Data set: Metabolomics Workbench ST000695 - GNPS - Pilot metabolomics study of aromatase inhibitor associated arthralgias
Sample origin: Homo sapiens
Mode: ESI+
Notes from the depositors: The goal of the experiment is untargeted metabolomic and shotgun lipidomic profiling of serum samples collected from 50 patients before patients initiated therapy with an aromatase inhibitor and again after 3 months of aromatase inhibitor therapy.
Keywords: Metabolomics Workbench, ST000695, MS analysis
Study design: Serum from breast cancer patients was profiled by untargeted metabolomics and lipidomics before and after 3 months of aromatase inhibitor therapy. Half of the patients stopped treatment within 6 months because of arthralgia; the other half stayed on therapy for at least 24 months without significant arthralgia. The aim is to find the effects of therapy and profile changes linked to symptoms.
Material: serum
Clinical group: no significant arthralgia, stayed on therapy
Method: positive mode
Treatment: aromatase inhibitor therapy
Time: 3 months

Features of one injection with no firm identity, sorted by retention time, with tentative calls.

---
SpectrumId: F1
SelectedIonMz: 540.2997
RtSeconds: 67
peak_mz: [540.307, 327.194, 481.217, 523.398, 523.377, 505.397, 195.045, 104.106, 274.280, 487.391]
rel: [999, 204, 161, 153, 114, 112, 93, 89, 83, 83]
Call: Low-mass fragments fit 104.106 C5H14NO+. Possible markers: 104.106 (choline).

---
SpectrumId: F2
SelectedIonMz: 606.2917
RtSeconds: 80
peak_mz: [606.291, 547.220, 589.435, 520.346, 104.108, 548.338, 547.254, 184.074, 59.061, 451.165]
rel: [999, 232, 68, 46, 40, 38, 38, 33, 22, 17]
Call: Neutral losses: C3H9N to 547.220. Low-mass fragments fit 104.108 C5H14NO+, 59.061 C2H7N2+. Possible markers: 104.108 (choline).

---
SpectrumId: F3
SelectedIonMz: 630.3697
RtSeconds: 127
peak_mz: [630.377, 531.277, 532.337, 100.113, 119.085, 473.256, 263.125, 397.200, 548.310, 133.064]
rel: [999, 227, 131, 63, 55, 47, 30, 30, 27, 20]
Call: Low-mass fragments fit 119.085 C9H11+, 100.113 C6H14N+.
